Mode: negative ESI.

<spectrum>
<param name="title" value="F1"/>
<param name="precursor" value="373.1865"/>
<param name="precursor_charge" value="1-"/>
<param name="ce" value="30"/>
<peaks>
<Peak mz="59.0138" intensity="100" label="C2H3O2-"/>
<Peak mz="87.0090" intensity="21" label="C3H3O3-"/>
<Peak mz="91.9132" intensity="14"/>
<Peak mz="285.7114" intensity="14"/>
<Peak mz="317.7698" intensity="14"/>
<Peak mz="54.9689" intensity="13"/>
<Peak mz="131.0424" intensity="13"/>
<Peak mz="122.0350" intensity="13"/>
</peaks>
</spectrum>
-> Composition C18H29O8-; not identified further. A better scan would help confirm this. Observed at 16.1 min.

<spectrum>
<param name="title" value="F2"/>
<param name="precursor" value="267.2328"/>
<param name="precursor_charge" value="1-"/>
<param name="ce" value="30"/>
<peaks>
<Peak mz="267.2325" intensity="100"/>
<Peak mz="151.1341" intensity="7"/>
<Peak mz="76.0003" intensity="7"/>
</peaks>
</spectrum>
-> Composition C17H31O2-; not identified further. May be an in-source fragment. Observed at 16.1 min.

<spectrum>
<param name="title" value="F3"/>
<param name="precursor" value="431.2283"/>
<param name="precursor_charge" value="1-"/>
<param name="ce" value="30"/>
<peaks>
<Peak mz="59.0140" intensity="100" label="C2H3O2-"/>
<Peak mz="87.0085" intensity="41" label="C3H3O3-"/>
<Peak mz="151.1107" intensity="30"/>
<Peak mz="100.9789" intensity="27"/>
<Peak mz="388.4303" intensity="25"/>
</peaks>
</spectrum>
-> Composition C21H35O9-; not identified further. A better scan would help confirm this. Observed at 16.1 min.

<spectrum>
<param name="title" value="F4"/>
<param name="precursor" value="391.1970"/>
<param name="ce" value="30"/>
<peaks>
<Peak mz="59.0139" intensity="100" label="C2H3O2-"/>
<Peak mz="87.0091" intensity="28" label="C3H3O3-"/>
<Peak mz="329.3084" intensity="23"/>
<Peak mz="122.0711" intensity="23"/>
<Peak mz="99.0458" intensity="22" label="C5H7O2-"/>
<Peak mz="293.1767" intensity="21" label="C17H25O4- (CH6O5 lost)"/>
</peaks>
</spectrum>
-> Best ion formula, uncertain: C18H31O9-. Observed at 16.1 min.

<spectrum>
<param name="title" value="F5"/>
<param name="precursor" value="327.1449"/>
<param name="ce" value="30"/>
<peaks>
<Peak mz="59.0139" intensity="100" label="C2H3O2-"/>
<Peak mz="67.9965" intensity="62"/>
</peaks>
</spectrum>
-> Best ion formula, uncertain: C16H23O7-. A better scan would help confirm this. The spectrum may be mixed. Observed at 16.1 min.

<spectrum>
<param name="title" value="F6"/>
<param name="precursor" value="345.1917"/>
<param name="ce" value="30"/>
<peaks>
<Peak mz="59.0139" intensity="100" label="C2H3O2-"/>
<Peak mz="87.0087" intensity="37" label="C3H3O3-"/>
<Peak mz="326.1061" intensity="24"/>
<Peak mz="113.0607" intensity="20" label="C6H9O2-"/>
<Peak mz="128.0961" intensity="19"/>
</peaks>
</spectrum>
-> Composition C17H29O7-; not identified further. A better scan would help confirm this. The spectrum may be mixed. Observed at 16.1 min.

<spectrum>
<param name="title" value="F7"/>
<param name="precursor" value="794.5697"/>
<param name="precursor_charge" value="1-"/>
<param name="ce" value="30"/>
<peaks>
<Peak mz="303.2337" intensity="100" label="C20H31O2-"/>
<Peak mz="311.2958" intensity="50" label="C20H39O2-"/>
<Peak mz="281.2498" intensity="41"/>
<Peak mz="456.8248" intensity="35"/>
</peaks>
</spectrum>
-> Tentatively the lipid PE 40:4 (C45H82NO8P, [M-H]-). Observed at 16.1 min.

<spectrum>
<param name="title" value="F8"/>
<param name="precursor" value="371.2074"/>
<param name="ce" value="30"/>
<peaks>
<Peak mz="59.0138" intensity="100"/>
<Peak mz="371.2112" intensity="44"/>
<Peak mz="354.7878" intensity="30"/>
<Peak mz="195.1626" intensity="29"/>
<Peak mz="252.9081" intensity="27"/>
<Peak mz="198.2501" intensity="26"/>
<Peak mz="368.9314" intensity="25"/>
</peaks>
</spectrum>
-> Composition C19H31O7-; not identified further. A better scan would help confirm this. The spectrum may be mixed. Observed at 16.1 min.

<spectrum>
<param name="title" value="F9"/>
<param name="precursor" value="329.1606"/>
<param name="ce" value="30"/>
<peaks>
<Peak mz="59.0138" intensity="100" label="C2H3O2-"/>
<Peak mz="329.1615" intensity="61" label="precursor"/>
<Peak mz="143.0717" intensity="43" label="C7H11O3-"/>
<Peak mz="97.0648" intensity="24"/>
<Peak mz="90.8732" intensity="24"/>
<Peak mz="87.0090" intensity="23" label="C3H3O3-"/>
<Peak mz="177.1259" intensity="20"/>
<Peak mz="94.9467" intensity="20"/>
</peaks>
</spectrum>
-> Best ion formula, uncertain: C16H25O7-. A better scan would help confirm this. The spectrum may be mixed. Observed at 16.1 min.

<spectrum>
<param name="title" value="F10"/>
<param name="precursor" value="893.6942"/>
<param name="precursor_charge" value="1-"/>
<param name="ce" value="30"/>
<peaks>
<Peak mz="819.6583" intensity="100" label="C45H92N2O8P- (C3H6O2 lost)"/>
<Peak mz="168.0431" intensity="75" label="C4H11NO4P-"/>
<Peak mz="820.6660" intensity="17"/>
<Peak mz="281.2491" intensity="10" label="C18H33O2-"/>
</peaks>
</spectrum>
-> Tentatively the lipid SM 41:0;O4 (C46H95N2O8P, [M+CH3COO]-). Observed at 16.1 min.

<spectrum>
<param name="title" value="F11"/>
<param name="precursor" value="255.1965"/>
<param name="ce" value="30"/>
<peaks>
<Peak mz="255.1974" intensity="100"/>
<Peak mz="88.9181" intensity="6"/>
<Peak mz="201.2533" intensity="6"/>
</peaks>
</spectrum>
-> Composition C15H27O3-; not identified further. A better scan would help confirm this. The spectrum may be mixed. Observed at 16.1 min.

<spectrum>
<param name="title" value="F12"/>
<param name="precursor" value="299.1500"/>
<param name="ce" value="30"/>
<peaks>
<Peak mz="59.0140" intensity="100" label="C2H3O2-"/>
<Peak mz="87.0089" intensity="51" label="C3H3O3-"/>
<Peak mz="299.1513" intensity="50" label="precursor"/>
</peaks>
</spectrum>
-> Best ion formula, uncertain: C15H23O6-. The spectrum may be mixed. Observed at 16.1 min.

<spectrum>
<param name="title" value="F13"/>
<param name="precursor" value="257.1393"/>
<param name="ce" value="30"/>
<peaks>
<Peak mz="257.1408" intensity="100" label="precursor"/>
<Peak mz="153.0918" intensity="42" label="C9H13O2-"/>
<Peak mz="100.9031" intensity="29"/>
<Peak mz="59.0138" intensity="26" label="C2H3O2-"/>
<Peak mz="192.8446" intensity="25"/>
</peaks>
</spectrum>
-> Best ion formula, uncertain: C13H21O5-. The spectrum may be mixed. Observed at 16.1 min.

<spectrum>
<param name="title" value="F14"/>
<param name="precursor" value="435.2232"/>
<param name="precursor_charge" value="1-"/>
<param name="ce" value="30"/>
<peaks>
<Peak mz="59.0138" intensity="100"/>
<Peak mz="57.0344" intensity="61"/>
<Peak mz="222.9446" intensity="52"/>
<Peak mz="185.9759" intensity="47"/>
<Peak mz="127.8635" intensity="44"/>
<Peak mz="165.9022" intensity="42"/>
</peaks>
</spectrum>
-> Composition C20H35O10-; not identified further. A better scan would help confirm this. Much of the strong signal is not assigned to this ion. Observed at 16.1 min.

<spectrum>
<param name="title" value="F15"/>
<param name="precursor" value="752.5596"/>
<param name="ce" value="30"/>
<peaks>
<Peak mz="305.2484" intensity="100" label="C20H33O2-"/>
<Peak mz="306.2525" intensity="8"/>
<Peak mz="625.1733" intensity="6"/>
<Peak mz="266.2672" intensity="6"/>
</peaks>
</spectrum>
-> Ion C43H79NO7P-, likely [M-H]- of C43H80NO7P; structure open. Likely class: Glycerophospholipids. Observed at 16.1 min.

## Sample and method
Species: Caenorhabditis elegans
Instrument: Thermo Orbitrap ID-X Tribrid
Run details: material: whole worms (day 1 adults); time: day 1 adult; method: negative mode lipidomics, C18; genotype: osm-8(dr170) ptr-23(dr180) double mutant; medium: NGM plates with OP50, 51 mM NaCl; sample source: C.Elegans tissue
Title: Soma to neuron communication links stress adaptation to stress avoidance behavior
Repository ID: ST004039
